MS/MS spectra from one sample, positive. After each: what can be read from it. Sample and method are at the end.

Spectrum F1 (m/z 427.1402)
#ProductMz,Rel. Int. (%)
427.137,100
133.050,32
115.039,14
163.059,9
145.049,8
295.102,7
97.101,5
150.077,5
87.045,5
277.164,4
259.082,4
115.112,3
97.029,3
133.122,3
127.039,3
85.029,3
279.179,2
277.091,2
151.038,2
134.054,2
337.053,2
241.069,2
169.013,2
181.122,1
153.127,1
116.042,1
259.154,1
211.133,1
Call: Tentatively 12:4+3O fatty acyl hexoside, O=C(O)CC1CCC(=O)C1CC=CCCOC1OC(CO)C(O)C(O)C1O or a related isomer (C18H28O9, [M+K]+). This ion alone may not settle the call. (p = 0.58). Retention time: 0.4 min.
Peak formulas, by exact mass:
  m/z 427.137 C18H28KO9+ precursor
  m/z 295.102 C11H19O9+
  m/z 277.164 C13H25O6+
  m/z 277.091 C11H17O8+
  m/z 259.154 C13H23O5+
  m/z 259.082 C11H15O7+
  m/z 181.122 C11H17O2+
  m/z 169.013 C7H5O5+
  m/z 163.059 C6H11O5+
  m/z 153.127 C10H17O+
  m/z 151.038 C8H7O3+
  m/z 145.049 C6H9O4+
  m/z 133.122 C7H17O2+
  m/z 133.050 C5H9O4+
  m/z 127.039 C6H7O3+
  m/z 115.112 C7H15O+
  m/z 115.039 C5H7O3+
  m/z 97.101 C7H13+
  m/z 97.029 C5H5O2+
  m/z 87.045 C4H7O2+
  m/z 85.029 C4H5O2+

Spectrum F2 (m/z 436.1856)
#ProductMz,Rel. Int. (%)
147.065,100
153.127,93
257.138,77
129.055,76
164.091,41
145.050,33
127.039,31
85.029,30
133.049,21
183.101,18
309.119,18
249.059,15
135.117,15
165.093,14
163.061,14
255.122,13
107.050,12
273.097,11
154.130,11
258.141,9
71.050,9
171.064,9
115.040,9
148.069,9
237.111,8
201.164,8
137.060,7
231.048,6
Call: Ion formula probably C18H30NO11+. (p = 0.62). Retention time: 0.4 min.
Peak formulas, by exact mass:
  m/z 309.119 C12H21O9+
  m/z 273.097 C12H17O7+
  m/z 257.138 C13H21O5+
  m/z 255.122 C13H19O5+
  m/z 249.059 C9H13O8+
  m/z 237.111 C13H17O4+
  m/z 201.164 C15H21+
  m/z 183.101 C10H15O3+
  m/z 164.091 C6H14NO4+
  m/z 163.061 C6H11O5+
  m/z 153.127 C10H17O+
  m/z 147.065 C6H11O4+
  m/z 145.050 C6H9O4+
  m/z 137.060 C8H9O2+
  m/z 133.049 C5H9O4+
  m/z 129.055 C6H9O3+
  m/z 127.039 C6H7O3+
  m/z 71.050 C4H7O+

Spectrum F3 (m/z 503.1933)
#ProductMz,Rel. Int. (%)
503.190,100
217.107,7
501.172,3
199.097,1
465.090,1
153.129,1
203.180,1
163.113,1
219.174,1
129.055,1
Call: Ion C21H36KO11+, likely [M+K]+ of C21H36O11; structure open. This ion alone may not settle the call. (p = 0.88). Retention time: 0.4 min.
Peak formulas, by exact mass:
  m/z 503.190 C21H36KO11+ precursor
  m/z 219.174 C15H23O+
  m/z 217.107 C10H17O5+
  m/z 199.097 C10H15O4+
  m/z 129.055 C6H9O3+

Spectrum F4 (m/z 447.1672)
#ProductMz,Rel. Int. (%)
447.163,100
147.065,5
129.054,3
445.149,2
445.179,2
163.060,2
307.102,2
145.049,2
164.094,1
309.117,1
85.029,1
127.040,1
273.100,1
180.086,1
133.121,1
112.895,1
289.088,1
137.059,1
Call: Ion formula probably C18H32KO10+. This ion alone may not settle the call. (p = 0.70). Retention time: 0.4 min.
Peak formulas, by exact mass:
  m/z 447.163 C18H32KO10+ precursor
  m/z 309.117 C12H21O9+
  m/z 307.102 C12H19O9+
  m/z 163.060 C6H11O5+
  m/z 147.065 C6H11O4+
  m/z 145.049 C6H9O4+
  m/z 137.059 C8H9O2+
  m/z 129.054 C6H9O3+
  m/z 127.040 C6H7O3+
  m/z 85.029 C4H5O2+

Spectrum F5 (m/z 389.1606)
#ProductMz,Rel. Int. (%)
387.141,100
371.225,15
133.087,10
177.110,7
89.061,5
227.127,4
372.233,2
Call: Low-mass fragments fit 133.087 C6H13O3+. No confident formula. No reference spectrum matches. Retention time: 0.4 min.

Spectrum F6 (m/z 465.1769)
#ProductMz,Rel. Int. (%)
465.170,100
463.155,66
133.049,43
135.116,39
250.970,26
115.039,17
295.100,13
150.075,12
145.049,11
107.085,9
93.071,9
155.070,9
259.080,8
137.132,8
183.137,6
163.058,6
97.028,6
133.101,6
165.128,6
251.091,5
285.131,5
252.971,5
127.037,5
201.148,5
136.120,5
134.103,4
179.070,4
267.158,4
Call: Low-mass fragments fit 165.128 C11H17O+, 133.101 C10H13+, 115.039 C5H7O3+, 107.085 C8H11+, 93.071 C7H9+. No confident formula. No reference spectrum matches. Retention time: 0.5 min.

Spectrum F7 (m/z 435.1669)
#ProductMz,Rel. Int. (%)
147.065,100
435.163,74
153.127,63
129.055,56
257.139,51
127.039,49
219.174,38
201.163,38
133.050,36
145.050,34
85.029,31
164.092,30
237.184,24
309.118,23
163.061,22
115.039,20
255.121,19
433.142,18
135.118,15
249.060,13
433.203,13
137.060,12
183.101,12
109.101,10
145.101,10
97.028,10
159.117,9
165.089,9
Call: Low-mass fragments fit 159.117 C12H15+, 145.101 C11H13+, 129.055 C6H9O3+, 127.039 C6H7O3+, 115.039 C5H7O3+, 109.101 C8H13+, 97.028 C5H5O2+, 85.029 C4H5O2+. No confident formula. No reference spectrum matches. Retention time: 0.5 min.

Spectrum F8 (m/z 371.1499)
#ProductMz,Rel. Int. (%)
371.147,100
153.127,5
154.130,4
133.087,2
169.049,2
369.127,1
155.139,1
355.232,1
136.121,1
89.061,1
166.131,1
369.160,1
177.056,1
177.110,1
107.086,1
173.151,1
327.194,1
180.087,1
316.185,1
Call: Ion formula probably C19H24NaO6+. Retention time: 0.5 min.

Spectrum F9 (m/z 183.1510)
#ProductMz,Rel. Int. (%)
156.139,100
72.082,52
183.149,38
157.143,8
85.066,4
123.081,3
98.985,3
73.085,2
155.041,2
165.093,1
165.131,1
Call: Ion C10H19N2O+, likely [M+H]+ of C10H18N2O; structure open. A better scan would help confirm this. (p = 0.92). Retention time: 0.5 min.
Possible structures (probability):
  7% N-(1-cyano-2-methylpropyl)-3-methylbutanamide, CC(C)CC(=O)NC(C#N)C(C)C as [M+H]+
  4% Valrocemide, CCCC(CCC)C(=O)NCC(N)=O as [M+H-H2O]+
  3% N-(1-cyano-2-methylpropyl)-2,2-dimethylpropanamide, CC(C)C(C#N)NC(=O)C(C)(C)C as [M+H]+
  86% other
Peak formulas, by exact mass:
  m/z 183.149 C10H19N2O+ precursor
  m/z 156.139 C9H18NO+ loss of HCN

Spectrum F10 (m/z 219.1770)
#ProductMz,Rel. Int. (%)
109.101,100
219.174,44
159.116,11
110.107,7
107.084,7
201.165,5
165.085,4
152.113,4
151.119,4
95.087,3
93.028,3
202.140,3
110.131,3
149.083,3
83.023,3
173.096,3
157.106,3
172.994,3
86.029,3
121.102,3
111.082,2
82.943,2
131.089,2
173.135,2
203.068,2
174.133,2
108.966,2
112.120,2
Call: Ion formula probably C15H23O+. (p = 0.87). Retention time: 1.0 min.
Possible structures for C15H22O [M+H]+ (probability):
  11% Muurolladie-3-One, CC1=CC2C(CC1=O)C(C)=CCC2C(C)C
  6% CC1=CCC(C2=CCCC(C=O)C2)C1(C)C
  83% other
Peak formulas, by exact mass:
  m/z 219.174 C15H23O+ precursor
  m/z 201.165 C15H21+ loss of H2O
  m/z 159.116 C12H15+ loss of C3H8O
  m/z 109.101 C8H13+

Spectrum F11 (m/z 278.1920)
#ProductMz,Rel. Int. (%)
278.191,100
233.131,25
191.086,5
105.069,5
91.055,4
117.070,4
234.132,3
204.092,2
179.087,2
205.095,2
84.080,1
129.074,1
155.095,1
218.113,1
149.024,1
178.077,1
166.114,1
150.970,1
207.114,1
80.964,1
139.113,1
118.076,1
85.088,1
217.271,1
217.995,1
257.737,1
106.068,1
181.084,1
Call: Composition C20H24N+; not identified further. Likely class: Dibenzocycloheptenes. A better scan would help confirm this. (p = 0.95). Retention time: 1.5 min.
Peak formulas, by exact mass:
  m/z 278.191 C20H24N+ precursor
  m/z 233.131 C18H17+ loss of C2H7N
  m/z 191.086 C15H11+ loss of C5H13N
  m/z 117.070 C9H9+
  m/z 105.069 C8H9+
  m/z 91.055 C7H7+

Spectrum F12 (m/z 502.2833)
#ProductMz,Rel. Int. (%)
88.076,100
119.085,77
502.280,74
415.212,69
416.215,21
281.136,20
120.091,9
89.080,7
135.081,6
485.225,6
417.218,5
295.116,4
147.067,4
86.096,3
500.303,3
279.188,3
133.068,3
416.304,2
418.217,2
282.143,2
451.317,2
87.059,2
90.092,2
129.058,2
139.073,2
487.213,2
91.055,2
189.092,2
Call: Low-mass fragments fit 135.081 C9H11O+, 119.085 C9H11+, 88.076 C4H10NO+. No confident formula. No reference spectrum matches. Retention time: 1.7 min.

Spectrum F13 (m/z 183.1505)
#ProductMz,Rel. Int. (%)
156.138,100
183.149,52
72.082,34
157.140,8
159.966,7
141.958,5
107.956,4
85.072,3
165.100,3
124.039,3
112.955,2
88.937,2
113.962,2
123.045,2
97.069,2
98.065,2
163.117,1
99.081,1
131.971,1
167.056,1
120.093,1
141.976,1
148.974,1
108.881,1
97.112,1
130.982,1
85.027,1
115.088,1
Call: Ion C10H19N2O+, likely [M+H]+ of C10H18N2O; structure open. A better scan would help confirm this. (p = 0.92). Retention time: 1.8 min.
Possible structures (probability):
  7% N-(1-cyano-2-methylpropyl)-3-methylbutanamide, CC(C)CC(=O)NC(C#N)C(C)C as [M+H]+
  4% Valrocemide, CCCC(CCC)C(=O)NCC(N)=O as [M+H-H2O]+
  3% N-(1-cyano-2-methylpropyl)-2,2-dimethylpropanamide, CC(C)C(C#N)NC(=O)C(C)(C)C as [M+H]+
  86% other
Peak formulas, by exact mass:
  m/z 183.149 C10H19N2O+ precursor
  m/z 156.138 C9H18NO+ loss of HCN

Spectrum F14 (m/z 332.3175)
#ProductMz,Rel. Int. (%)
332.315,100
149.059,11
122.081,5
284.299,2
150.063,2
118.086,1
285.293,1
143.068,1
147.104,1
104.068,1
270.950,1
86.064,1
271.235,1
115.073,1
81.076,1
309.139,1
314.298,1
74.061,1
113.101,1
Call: Low-mass fragments fit 122.081 C4H12NO3+, 118.086 C5H12NO2+. No confident formula. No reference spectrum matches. Retention time: 3.9 min.

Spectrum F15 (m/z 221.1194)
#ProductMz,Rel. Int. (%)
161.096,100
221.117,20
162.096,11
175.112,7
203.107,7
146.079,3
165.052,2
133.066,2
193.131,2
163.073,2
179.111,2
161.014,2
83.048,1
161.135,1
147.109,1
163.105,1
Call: Ion formula probably C13H17O3+. This spectrum alone may not be enough to confirm it. (p = 0.81). Retention time: 4.0 min.
Peak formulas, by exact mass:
  m/z 221.117 C13H17O3+ precursor
  m/z 203.107 C13H15O2+ loss of H2O
  m/z 175.112 C12H15O+ loss of CH2O2
  m/z 161.096 C11H13O+ loss of C2H4O2

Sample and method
Organism or sample type: Euphorbia hyssopifolia
Instrument: Maxis II q-TOF
Study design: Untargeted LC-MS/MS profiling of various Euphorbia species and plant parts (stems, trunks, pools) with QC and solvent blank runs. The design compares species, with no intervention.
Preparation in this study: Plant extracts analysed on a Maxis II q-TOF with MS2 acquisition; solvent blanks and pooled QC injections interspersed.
Material: stem
Dataset: Various plant parts
